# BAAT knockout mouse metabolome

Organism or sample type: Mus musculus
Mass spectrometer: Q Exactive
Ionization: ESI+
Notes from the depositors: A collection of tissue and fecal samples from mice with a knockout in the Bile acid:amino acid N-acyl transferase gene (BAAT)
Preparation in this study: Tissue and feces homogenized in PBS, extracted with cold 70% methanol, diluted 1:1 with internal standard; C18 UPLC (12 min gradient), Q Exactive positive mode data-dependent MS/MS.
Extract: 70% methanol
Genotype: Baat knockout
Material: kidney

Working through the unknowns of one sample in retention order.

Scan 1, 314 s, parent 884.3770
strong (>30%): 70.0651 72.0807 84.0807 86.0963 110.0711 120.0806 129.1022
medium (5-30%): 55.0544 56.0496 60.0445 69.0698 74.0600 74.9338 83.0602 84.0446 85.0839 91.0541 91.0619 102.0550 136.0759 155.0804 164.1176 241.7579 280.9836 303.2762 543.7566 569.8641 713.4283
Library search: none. No confident formula. Low-mass fragments fit 164.1176 C9H14N3+, 136.0759 C8H10NO+, 129.1022 C6H13N2O+, 120.0806 C8H10N+, 110.0711 C5H8N3+, 102.0550 C4H8NO2+, 91.0541 C7H7+, 86.0963 C5H12N+, 84.0807 C5H10N+, 84.0446 C4H6NO+, 83.0602 C4H7N2+, 74.0600 C3H8NO+, 72.0807 C4H10N+, 70.0651 C4H8N+, 69.0698 C5H9+, 60.0445 C2H6NO+, 56.0496 C3H6N+, 55.0544 C4H7+. Possible markers: 136.0759 (tyrosine immonium), 120.0806 (phenylalanine immonium), 110.0711 (histidine immonium).

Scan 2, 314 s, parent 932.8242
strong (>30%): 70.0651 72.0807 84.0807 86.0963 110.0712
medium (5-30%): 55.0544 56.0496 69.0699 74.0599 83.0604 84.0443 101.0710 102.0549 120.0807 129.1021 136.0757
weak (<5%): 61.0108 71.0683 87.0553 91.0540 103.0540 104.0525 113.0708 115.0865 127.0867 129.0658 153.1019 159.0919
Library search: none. No confident formula. Low-mass fragments fit 136.0757 C8H10NO+, 129.1021 C6H13N2O+, 120.0807 C8H10N+, 110.0712 C5H8N3+, 102.0549 C4H8NO2+, 101.0710 C4H9N2O+, 86.0963 C5H12N+, 84.0807 C5H10N+, 84.0443 C4H6NO+, 83.0604 C4H7N2+, 74.0599 C3H8NO+, 72.0807 C4H10N+, 70.0651 C4H8N+, 69.0699 C5H9+, 56.0496 C3H6N+, 55.0544 C4H7+. Possible markers: 120.0807 (phenylalanine immonium), 110.0712 (histidine immonium), 86.0963 (leucine or isoleucine immonium).

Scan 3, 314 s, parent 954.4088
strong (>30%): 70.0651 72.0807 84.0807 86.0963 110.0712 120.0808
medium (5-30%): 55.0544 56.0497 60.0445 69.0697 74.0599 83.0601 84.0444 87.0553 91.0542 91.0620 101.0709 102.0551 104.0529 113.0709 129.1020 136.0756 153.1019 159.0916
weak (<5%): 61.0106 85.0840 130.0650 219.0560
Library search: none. No confident formula. Low-mass fragments fit 159.0916 C10H11N2+, 153.1019 C8H13N2O+, 136.0756 C8H10NO+, 129.1020 C6H13N2O+, 120.0808 C8H10N+, 113.0709 C5H9N2O+, 110.0712 C5H8N3+, 102.0551 C4H8NO2+, 101.0709 C4H9N2O+, 91.0542 C7H7+, 87.0553 C3H7N2O+, 86.0963 C5H12N+, 84.0807 C5H10N+, 84.0444 C4H6NO+, 83.0601 C4H7N2+, 74.0599 C3H8NO+, 72.0807 C4H10N+, 70.0651 C4H8N+, 69.0697 C5H9+, 60.0445 C2H6NO+, 56.0497 C3H6N+, 55.0544 C4H7+. Possible markers: 120.0808 (phenylalanine immonium), 110.0712 (histidine immonium), 86.0963 (leucine or isoleucine immonium).

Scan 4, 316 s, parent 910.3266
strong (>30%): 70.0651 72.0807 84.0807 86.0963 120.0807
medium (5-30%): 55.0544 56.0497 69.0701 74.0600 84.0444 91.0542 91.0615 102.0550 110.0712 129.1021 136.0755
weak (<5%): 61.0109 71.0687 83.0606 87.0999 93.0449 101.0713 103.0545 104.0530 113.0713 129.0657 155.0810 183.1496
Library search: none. No confident formula. Low-mass fragments fit 136.0755 C8H10NO+, 129.1021 C6H13N2O+, 120.0807 C8H10N+, 110.0712 C5H8N3+, 102.0550 C4H8NO2+, 91.0542 C7H7+, 86.0963 C5H12N+, 84.0807 C5H10N+, 84.0444 C4H6NO+, 74.0600 C3H8NO+, 72.0807 C4H10N+, 70.0651 C4H8N+, 69.0701 C5H9+, 56.0497 C3H6N+, 55.0544 C4H7+. Possible markers: 120.0807 (phenylalanine immonium), 110.0712 (histidine immonium), 86.0963 (leucine or isoleucine immonium).

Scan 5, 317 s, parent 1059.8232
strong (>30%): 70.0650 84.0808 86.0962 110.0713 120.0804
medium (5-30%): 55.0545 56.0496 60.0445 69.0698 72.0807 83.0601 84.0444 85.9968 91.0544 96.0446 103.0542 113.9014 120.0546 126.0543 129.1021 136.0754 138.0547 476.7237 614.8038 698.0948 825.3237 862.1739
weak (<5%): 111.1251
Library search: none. No confident formula. Low-mass fragments fit 138.0547 C7H8NO2+, 136.0754 C8H10NO+, 129.1021 C6H13N2O+, 120.0804 C8H10N+, 110.0713 C5H8N3+, 103.0542 C8H7+, 96.0446 C5H6NO+, 91.0544 C7H7+, 86.0962 C5H12N+, 84.0808 C5H10N+, 84.0444 C4H6NO+, 83.0601 C4H7N2+, 72.0807 C4H10N+, 70.0650 C4H8N+, 69.0698 C5H9+, 60.0445 C2H6NO+, 56.0496 C3H6N+, 55.0545 C4H7+. Possible markers: 136.0754 (tyrosine immonium), 120.0804 (phenylalanine immonium), 110.0713 (histidine immonium).

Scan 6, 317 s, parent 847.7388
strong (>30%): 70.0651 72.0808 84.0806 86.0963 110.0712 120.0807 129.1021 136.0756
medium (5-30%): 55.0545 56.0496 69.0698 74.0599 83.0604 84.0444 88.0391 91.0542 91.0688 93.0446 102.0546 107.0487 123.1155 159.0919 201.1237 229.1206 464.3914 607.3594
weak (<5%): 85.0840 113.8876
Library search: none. No confident formula. Low-mass fragments fit 159.0919 C10H11N2+, 136.0756 C8H10NO+, 129.1021 C6H13N2O+, 120.0807 C8H10N+, 110.0712 C5H8N3+, 102.0546 C4H8NO2+, 93.0446 C5H5N2+, 91.0542 C7H7+, 88.0391 C3H6NO2+, 86.0963 C5H12N+, 84.0806 C5H10N+, 84.0444 C4H6NO+, 83.0604 C4H7N2+, 74.0599 C3H8NO+, 72.0808 C4H10N+, 70.0651 C4H8N+, 69.0698 C5H9+, 56.0496 C3H6N+, 55.0545 C4H7+. Possible markers: 136.0756 (tyrosine immonium), 120.0807 (phenylalanine immonium), 110.0712 (histidine immonium).

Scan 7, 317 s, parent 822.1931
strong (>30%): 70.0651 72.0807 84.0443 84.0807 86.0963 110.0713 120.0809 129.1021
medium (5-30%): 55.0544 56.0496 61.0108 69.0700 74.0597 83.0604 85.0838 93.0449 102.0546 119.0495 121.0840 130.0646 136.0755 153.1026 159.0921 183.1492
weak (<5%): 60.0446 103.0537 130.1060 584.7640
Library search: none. No confident formula. Low-mass fragments fit 159.0921 C10H11N2+, 153.1026 C8H13N2O+, 136.0755 C8H10NO+, 130.0646 C9H8N+, 129.1021 C6H13N2O+, 120.0809 C8H10N+, 110.0713 C5H8N3+, 102.0546 C4H8NO2+, 93.0449 C5H5N2+, 86.0963 C5H12N+, 84.0807 C5H10N+, 84.0443 C4H6NO+, 83.0604 C4H7N2+, 74.0597 C3H8NO+, 72.0807 C4H10N+, 70.0651 C4H8N+, 69.0700 C5H9+, 56.0496 C3H6N+, 55.0544 C4H7+. Possible markers: 136.0755 (tyrosine immonium), 120.0809 (phenylalanine immonium), 110.0713 (histidine immonium).

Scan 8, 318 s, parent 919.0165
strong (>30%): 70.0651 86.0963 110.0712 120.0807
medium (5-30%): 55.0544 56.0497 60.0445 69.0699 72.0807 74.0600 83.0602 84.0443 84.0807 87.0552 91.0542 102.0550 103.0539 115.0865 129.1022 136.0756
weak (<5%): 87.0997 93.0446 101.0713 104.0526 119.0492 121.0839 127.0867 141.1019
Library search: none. No confident formula. Low-mass fragments fit 136.0756 C8H10NO+, 129.1022 C6H13N2O+, 120.0807 C8H10N+, 115.0865 C5H11N2O+, 110.0712 C5H8N3+, 103.0539 C8H7+, 102.0550 C4H8NO2+, 91.0542 C7H7+, 87.0552 C3H7N2O+, 86.0963 C5H12N+, 84.0807 C5H10N+, 84.0443 C4H6NO+, 83.0602 C4H7N2+, 74.0600 C3H8NO+, 72.0807 C4H10N+, 70.0651 C4H8N+, 69.0699 C5H9+, 60.0445 C2H6NO+, 56.0497 C3H6N+, 55.0544 C4H7+. Possible markers: 136.0756 (tyrosine immonium), 120.0807 (phenylalanine immonium), 110.0712 (histidine immonium).
